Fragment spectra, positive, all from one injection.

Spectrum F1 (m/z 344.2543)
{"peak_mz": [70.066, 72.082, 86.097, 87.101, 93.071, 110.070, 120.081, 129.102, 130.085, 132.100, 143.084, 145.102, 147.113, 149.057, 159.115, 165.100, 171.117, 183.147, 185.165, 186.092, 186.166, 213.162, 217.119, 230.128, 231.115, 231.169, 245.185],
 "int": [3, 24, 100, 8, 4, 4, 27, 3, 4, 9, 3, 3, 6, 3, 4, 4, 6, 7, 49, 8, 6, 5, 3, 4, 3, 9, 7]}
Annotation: [M+H]+ of C17H33N3O4; a weak lead is Leu-Ile-Val, CCC(C)C(NC(=O)C(N)CC(C)C)C(=O)NC(C(=O)O)C(C)C or something close to it. RT 194 s.
Annotated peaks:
  86.097: C5H12N+
  120.081: C8H10N+
  147.113: C6H15N2O2+
  171.117: C13H15+
  185.165: C10H21N2O+
  213.162: C16H21+
  231.169: C11H23N2O3+
  245.185: C12H25N2O3+ (loss of C5H9NO)

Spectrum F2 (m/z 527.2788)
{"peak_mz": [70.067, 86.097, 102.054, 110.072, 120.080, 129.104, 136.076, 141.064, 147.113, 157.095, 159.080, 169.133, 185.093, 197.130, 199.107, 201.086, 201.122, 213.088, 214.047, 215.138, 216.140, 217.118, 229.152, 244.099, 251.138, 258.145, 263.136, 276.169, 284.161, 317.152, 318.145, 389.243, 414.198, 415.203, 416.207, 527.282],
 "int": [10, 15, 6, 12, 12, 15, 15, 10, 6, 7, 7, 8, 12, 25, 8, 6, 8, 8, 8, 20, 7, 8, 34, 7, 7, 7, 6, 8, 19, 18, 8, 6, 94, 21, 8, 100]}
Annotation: Low-mass fragments fit 169.133 C9H17N2O+, 147.113 C6H15N2O2+, 136.076 C8H10NO+, 120.080 C8H10N+, 102.054 C4H8NO2+, 86.097 C5H12N+. Possible markers: 136.076 (tyrosine immonium), 86.097 (leucine or isoleucine immonium). RT 206 s.

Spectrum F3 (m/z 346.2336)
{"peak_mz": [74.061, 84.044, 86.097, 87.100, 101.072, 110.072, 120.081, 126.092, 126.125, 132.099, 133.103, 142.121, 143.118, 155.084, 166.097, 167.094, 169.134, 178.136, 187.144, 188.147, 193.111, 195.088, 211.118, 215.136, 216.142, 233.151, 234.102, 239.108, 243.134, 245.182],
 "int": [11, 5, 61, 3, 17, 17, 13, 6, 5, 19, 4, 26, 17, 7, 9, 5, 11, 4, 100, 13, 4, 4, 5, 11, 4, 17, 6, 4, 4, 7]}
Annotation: [M+H]+ of C16H31N3O5; a weak lead is Thr-Leu-Ile, CCC(C)C(NC(=O)C(CC(C)C)NC(=O)C(N)C(C)O)C(=O)O or something close to it. Class: Polypeptides. RT 184 s.
Annotated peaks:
  74.061: C3H8NO+
  84.044: C4H6NO+
  86.097: C5H12N+
  110.072: C5H8N3+
  120.081: C8H10N+
  142.121: C8H16NO+
  143.118: C7H15N2O+
  166.097: C8H12N3O+
  169.134: C9H17N2O+
  187.144: C9H19N2O2+
  233.151: C13H19N3O+•
  243.134: C11H19N2O4+
Chance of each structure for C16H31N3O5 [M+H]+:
  Thr-Ile-Leu, CCC(C)C(NC(=O)C(N)C(C)O)C(=O)NC(CC(C)C)C(=O)O 10%
  Thr-Ile-Ile, CCC(C)C(NC(=O)C(NC(=O)C(N)C(C)O)C(C)CC)C(=O)O 8%
  Thr-Leu-Ile, CCC(C)C(NC(=O)C(CC(C)C)NC(=O)C(N)C(C)O)C(=O)O 5%
  Thr-Leu-Leu, CC(C)CC(NC(=O)C(CC(C)C)NC(=O)C(N)C(C)O)C(=O)O 4%
  something else 73%

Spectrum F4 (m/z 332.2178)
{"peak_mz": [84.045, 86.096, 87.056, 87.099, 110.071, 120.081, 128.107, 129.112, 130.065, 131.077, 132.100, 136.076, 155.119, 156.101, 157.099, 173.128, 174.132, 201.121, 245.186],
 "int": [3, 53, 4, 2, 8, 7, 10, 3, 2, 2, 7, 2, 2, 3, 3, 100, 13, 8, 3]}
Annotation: [M+H]+ of C15H29N3O5; a weak lead is Ser-Ile-Leu, CCC(C)C(NC(=O)C(N)CO)C(=O)NC(CC(C)C)C(=O)O or something close to it. Class: Carboxylic acids and derivatives. RT 186 s.
Annotated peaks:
  86.096: C5H12N+
  110.071: C5H8N3+
  120.081: C8H10N+
  128.107: C7H14NO+
  173.128: C8H17N2O2+
Chance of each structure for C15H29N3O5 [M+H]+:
  Ser-Ile-Ile, CCC(C)C(NC(=O)C(NC(=O)C(N)CO)C(C)CC)C(=O)O 16%
  Ser-Ile-Leu, CCC(C)C(NC(=O)C(N)CO)C(=O)NC(CC(C)C)C(=O)O 10%
  Ser-Leu-Leu, CC(C)CC(NC(=O)C(CC(C)C)NC(=O)C(N)CO)C(=O)O 4%
  Ser-Leu-Ile, CCC(C)C(NC(=O)C(CC(C)C)NC(=O)C(N)CO)C(=O)O 4%
  something else 66%

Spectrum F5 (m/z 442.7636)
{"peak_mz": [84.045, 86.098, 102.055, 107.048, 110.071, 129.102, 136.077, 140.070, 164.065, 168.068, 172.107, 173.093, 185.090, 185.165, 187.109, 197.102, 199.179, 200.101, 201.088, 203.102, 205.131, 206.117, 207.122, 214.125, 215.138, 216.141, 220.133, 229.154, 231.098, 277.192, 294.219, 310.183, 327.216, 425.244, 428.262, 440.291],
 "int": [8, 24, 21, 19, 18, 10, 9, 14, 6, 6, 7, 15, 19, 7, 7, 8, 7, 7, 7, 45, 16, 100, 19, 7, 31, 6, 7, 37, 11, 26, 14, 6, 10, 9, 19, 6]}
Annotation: Low-mass fragments fit 172.107 C7H14N3O2+, 140.070 C7H10NO2+, 129.102 C6H13N2O+, 102.055 C4H8NO2+, 84.045 C4H6NO+. RT 186 s.

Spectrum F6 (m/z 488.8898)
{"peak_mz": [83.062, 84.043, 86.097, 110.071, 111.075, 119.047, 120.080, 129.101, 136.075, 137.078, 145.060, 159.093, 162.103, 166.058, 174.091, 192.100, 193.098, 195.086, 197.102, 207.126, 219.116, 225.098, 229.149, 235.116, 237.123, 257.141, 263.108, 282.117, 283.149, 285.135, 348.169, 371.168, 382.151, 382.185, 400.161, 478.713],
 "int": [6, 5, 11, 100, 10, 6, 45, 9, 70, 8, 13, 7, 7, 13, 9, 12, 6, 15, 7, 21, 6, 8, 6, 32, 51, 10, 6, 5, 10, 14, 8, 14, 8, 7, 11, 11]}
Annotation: Low-mass fragments fit 145.060 C5H9N2O3+, 120.080 C8H10N+, 86.097 C5H12N+. Possible markers: 120.080 (phenylalanine immonium). RT 204 s.

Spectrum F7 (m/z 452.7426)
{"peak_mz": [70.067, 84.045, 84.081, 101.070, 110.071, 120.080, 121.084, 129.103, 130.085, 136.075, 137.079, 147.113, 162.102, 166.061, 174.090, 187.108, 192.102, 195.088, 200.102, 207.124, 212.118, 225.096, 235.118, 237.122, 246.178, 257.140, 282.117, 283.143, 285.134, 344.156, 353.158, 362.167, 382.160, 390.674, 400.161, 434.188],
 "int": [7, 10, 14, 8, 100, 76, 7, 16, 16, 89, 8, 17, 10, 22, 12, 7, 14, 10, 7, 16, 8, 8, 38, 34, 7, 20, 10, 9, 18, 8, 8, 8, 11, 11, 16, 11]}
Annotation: Low-mass fragments fit 129.103 C6H13N2O+, 120.080 C8H10N+, 101.070 C4H9N2O+, 84.081 C5H10N+, 84.045 C4H6NO+. Possible markers: 120.080 (phenylalanine immonium). RT 197 s.

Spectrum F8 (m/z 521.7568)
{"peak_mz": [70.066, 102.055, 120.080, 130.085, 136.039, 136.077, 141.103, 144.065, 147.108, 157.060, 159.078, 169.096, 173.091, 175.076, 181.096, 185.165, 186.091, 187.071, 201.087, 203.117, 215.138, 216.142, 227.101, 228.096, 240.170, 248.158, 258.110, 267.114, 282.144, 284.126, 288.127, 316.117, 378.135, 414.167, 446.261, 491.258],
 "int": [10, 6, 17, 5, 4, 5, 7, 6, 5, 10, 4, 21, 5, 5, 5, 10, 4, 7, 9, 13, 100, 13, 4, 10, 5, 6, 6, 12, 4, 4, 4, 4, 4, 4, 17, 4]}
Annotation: Low-mass fragments fit 173.091 C7H13N2O3+, 157.060 C6H9N2O3+, 144.065 C6H10NO3+, 120.080 C8H10N+, 102.055 C4H8NO2+. Possible markers: 120.080 (phenylalanine immonium). RT 186 s.

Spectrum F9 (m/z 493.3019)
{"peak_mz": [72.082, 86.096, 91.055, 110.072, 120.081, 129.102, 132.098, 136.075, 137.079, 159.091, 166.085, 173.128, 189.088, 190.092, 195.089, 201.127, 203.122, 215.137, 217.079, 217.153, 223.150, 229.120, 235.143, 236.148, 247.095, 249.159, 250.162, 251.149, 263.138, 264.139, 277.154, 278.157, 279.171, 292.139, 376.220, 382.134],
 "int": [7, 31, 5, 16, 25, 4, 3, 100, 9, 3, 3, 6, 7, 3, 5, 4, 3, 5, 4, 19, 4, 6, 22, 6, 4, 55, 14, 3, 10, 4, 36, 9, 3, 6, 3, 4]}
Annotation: Best ion formula, uncertain: C25H41N4O6+. This ion alone may not settle the call. RT 197 s.
Annotated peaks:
  86.096: C5H12N+
  91.055: C7H7+
  110.072: C5H8N3+
  120.081: C8H10N+
  129.102: C6H13N2O+
  136.075: C8H10NO+
  173.128: C8H17N2O2+
  201.127: C14H17O+
  217.153: C10H21N2O3+
  235.143: C13H19N2O2+
  249.159: C14H21N2O2+
  263.138: C14H19N2O3+
  277.154: C15H21N2O3+

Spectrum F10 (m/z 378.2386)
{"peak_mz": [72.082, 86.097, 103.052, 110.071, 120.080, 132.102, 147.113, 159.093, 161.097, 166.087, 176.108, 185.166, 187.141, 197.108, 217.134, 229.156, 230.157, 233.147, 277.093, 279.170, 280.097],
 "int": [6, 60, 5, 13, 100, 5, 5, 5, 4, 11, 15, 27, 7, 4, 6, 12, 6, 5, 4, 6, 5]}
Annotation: [M+H]+ of C20H31N3O4; a weak lead is Val-Ile-Phe, CCC(C)C(NC(=O)C(N)C(C)C)C(=O)NC(Cc1ccccc1)C(=O)O or something close to it. Class: Polypeptides. RT 204 s.
Annotated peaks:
  86.097: C5H12N+
  110.071: C5H8N3+
  120.080: C8H10N+
  132.102: C6H14NO2+
  166.087: C9H12NO2+
  217.134: C13H17N2O+
  229.156: C14H19N3+•
  279.170: C15H23N2O3+ (loss of C5H9NO)
Chance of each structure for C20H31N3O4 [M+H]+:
  Val-Leu-Phe, CC(C)CC(NC(=O)C(N)C(C)C)C(=O)NC(Cc1ccccc1)C(=O)O 19%
  Val-Ile-Phe, CCC(C)C(NC(=O)C(N)C(C)C)C(=O)NC(Cc1ccccc1)C(=O)O 8%
  something else 73%

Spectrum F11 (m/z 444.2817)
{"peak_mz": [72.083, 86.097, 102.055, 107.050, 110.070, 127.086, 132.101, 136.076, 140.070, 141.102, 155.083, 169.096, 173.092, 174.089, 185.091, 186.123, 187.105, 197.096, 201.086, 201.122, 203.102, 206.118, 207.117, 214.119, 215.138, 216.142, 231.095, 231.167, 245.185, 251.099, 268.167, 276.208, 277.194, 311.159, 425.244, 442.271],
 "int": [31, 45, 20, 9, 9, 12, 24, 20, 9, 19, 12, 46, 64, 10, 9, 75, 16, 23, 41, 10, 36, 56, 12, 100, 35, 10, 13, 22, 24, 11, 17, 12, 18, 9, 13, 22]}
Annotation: Likely formula C20H37N5O6 ([M+H]+, ion C20H38N5O6+). RT 184 s.
Annotated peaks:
  86.097: C5H12N+
  102.055: C4H8NO2+
  110.070: C5H8N3+
  127.086: C6H11N2O+
  132.101: C6H14NO2+
  136.076: C8H10NO+
  140.070: C7H10NO2+
  141.102: C7H13N2O+
  169.096: C8H13N2O2+
  173.092: C7H13N2O3+
  185.091: C8H13N2O3+
  186.123: C8H16N3O2+
  197.096: C14H13O+
  201.086: C8H13N2O4+
  203.102: C8H15N2O4+
  206.118: C12H16NO2+
  207.117: C16H15+
  215.138: C10H19N2O3+
  231.095: C7H13N5O4+•
  245.185: C12H25N2O3+
  251.099: C7H15N4O6+
  268.167: C18H22NO+
  311.159: C15H23N2O5+

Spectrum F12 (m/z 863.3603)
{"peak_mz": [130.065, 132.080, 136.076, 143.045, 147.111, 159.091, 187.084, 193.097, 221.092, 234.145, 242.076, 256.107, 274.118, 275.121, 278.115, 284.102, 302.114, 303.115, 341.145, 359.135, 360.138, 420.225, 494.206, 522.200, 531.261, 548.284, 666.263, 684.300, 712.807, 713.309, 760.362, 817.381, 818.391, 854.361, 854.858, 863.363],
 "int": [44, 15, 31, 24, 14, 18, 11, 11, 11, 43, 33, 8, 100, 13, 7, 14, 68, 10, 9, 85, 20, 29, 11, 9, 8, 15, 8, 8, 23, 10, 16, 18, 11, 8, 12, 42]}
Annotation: Low-mass fragments fit 159.091 C10H11N2+, 143.045 C5H7N2O3+, 132.080 C9H10N+, 130.065 C9H8N+. Possible markers: 159.091 (tryptophan immonium), 130.065 (indole methylene). RT 197 s.

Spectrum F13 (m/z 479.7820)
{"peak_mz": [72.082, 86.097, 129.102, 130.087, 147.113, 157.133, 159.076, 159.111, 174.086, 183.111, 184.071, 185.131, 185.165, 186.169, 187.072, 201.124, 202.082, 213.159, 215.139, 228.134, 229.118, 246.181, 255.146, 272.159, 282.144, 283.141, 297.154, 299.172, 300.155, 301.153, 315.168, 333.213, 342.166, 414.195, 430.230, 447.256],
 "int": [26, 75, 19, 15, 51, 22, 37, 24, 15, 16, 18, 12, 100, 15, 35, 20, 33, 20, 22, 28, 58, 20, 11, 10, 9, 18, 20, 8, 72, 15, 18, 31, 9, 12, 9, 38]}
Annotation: Low-mass fragments fit 174.086 C6H12N3O3+, 159.076 C6H11N2O3+, 157.133 C8H17N2O+, 147.113 C6H15N2O2+, 129.102 C6H13N2O+. RT 187 s.

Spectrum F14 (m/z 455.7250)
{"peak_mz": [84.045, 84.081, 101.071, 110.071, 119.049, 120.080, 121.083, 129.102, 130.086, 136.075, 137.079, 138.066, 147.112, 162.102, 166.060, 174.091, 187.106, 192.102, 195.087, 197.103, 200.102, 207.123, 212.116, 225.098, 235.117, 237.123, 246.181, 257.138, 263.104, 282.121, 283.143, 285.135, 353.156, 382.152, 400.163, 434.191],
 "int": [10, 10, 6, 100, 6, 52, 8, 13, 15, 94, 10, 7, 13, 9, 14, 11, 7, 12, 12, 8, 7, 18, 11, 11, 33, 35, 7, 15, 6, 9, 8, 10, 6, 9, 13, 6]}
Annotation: Low-mass fragments fit 162.102 C9H12N3+, 147.112 C6H15N2O2+, 129.102 C6H13N2O+, 120.080 C8H10N+, 101.071 C4H9N2O+, 84.081 C5H10N+. Possible markers: 120.080 (phenylalanine immonium). RT 199 s.

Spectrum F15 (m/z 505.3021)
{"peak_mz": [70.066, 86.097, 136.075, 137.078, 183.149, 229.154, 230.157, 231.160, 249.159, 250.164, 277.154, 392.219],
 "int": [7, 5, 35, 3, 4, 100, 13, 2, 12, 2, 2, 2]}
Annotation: [M+H]+ of C26H40N4O6; a weak lead is CCC(C)C(NC(=O)C1CCCN1C(=O)C(NC(=O)C(N)Cc1ccc(O)cc1)C(C)CC)C(=O)O or something close to it. RT 205 s.
Annotated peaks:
  86.097: C5H12N+
  136.075: C8H10NO+
  183.149: C10H19N2O+
  229.154: C11H21N2O3+
  249.159: C14H21N2O2+

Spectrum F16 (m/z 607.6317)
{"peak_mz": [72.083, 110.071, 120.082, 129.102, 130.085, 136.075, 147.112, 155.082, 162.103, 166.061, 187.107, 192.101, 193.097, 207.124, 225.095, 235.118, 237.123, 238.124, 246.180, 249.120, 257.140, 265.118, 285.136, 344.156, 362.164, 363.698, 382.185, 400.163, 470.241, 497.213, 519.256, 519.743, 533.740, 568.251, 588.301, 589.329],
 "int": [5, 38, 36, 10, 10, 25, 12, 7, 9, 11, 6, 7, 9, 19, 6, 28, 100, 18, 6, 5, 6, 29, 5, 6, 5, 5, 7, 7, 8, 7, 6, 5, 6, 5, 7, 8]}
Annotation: Low-mass fragments fit 147.112 C6H15N2O2+, 129.102 C6H13N2O+. RT 199 s.

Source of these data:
Species: Mus musculus
Acquired on: impact
Sample: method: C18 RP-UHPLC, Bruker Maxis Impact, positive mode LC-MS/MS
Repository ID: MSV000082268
